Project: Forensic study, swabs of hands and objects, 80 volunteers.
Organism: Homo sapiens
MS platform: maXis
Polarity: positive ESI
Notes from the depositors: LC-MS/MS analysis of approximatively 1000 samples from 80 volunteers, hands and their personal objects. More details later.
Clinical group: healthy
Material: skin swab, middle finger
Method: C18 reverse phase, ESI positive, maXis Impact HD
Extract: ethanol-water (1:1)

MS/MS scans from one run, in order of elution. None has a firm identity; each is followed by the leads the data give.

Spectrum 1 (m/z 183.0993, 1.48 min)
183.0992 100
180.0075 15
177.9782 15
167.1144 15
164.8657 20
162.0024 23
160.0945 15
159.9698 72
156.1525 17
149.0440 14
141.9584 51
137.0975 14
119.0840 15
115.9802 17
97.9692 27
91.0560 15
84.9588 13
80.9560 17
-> Neutral losses: CH2O2 + H2O to 119.0840.

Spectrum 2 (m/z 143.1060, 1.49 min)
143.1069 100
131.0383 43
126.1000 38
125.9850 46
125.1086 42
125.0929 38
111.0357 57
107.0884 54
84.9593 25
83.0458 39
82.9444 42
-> Ion formula C8H15O2+; adduct and structure open. Much of the strong signal is not assigned to this ion.

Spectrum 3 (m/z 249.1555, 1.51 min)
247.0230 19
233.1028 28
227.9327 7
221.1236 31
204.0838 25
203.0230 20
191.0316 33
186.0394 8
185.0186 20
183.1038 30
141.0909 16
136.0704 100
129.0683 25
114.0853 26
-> Best ion formula, uncertain: C12H22N2NaO2+. Another ion of the same compound would help confirm this. Much of the strong signal is not assigned to this ion.

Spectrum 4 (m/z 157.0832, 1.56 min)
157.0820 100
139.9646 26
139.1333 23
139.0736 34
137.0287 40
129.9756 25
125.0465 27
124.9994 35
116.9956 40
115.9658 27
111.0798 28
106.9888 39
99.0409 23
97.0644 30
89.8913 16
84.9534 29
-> Best ion formula, uncertain: C6H14NaO3+. This spectrum alone may not be enough to confirm it. Much of the strong signal is not assigned to this ion.

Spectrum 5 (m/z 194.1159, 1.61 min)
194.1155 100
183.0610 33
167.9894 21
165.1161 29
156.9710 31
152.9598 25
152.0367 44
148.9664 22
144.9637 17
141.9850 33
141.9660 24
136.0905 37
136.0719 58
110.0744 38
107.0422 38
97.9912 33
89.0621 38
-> Best ion formula, uncertain: C11H16NO2+. This scan alone may not settle the call. Much of the strong signal is not assigned to this ion.

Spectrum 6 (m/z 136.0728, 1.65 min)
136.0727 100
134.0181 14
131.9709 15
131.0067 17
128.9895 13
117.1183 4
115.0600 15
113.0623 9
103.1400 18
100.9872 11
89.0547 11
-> Best ion formula, uncertain: C6H11NNaO+. This scan alone may not settle the call.

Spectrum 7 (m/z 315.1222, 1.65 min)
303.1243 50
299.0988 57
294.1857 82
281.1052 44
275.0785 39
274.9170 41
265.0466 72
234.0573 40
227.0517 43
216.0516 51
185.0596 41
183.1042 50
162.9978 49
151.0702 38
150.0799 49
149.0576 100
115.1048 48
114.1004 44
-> Best ion formula, uncertain: C18H19O5+. Much of the strong signal is not assigned to this ion.

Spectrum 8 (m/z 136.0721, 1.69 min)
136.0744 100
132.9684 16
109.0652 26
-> Best ion formula, uncertain: C6H11NNaO+. This scan alone may not settle the call.

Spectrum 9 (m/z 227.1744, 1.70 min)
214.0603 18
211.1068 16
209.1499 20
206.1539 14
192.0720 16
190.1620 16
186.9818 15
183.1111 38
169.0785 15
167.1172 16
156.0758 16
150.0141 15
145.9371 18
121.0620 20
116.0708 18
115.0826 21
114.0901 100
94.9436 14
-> Best ion formula, uncertain: C12H23N2O2+. Much of the strong signal is not assigned to this ion.

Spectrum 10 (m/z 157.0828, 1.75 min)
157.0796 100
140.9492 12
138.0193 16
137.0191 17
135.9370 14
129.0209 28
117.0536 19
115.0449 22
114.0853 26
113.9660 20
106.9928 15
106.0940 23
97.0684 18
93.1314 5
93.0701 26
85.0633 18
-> Not annotated.

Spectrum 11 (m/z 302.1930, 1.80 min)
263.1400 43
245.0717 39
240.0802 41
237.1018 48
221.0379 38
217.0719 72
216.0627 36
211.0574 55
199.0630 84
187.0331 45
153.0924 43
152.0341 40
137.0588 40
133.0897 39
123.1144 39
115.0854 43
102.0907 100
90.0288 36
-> Small ions: 115.0854 C5H11N2O+.

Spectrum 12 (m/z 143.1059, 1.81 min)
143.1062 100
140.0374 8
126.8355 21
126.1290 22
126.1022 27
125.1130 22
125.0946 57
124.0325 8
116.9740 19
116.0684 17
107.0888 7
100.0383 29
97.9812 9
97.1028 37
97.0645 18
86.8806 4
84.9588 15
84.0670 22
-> Ion formula C8H15O2+; adduct and structure open.

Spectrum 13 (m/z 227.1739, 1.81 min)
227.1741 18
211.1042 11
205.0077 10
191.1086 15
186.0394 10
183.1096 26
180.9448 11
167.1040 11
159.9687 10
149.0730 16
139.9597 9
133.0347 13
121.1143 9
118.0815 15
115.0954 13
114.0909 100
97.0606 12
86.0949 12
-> Best ion formula, uncertain: C12H23N2O2+. This scan alone may not settle the call. Much of the strong signal is not assigned to this ion.

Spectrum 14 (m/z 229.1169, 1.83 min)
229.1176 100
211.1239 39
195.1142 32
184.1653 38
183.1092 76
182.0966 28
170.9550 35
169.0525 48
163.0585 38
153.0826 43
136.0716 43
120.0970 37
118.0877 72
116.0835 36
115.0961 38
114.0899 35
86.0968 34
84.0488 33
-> Ion formula C10H17N2O4+; adduct and structure open. This scan alone may not settle the call.

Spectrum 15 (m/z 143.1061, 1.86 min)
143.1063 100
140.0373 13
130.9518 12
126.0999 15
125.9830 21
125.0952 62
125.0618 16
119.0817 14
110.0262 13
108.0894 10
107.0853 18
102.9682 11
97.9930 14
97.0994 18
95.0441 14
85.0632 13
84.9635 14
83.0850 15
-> Ion formula C8H15O2+; adduct and structure open.
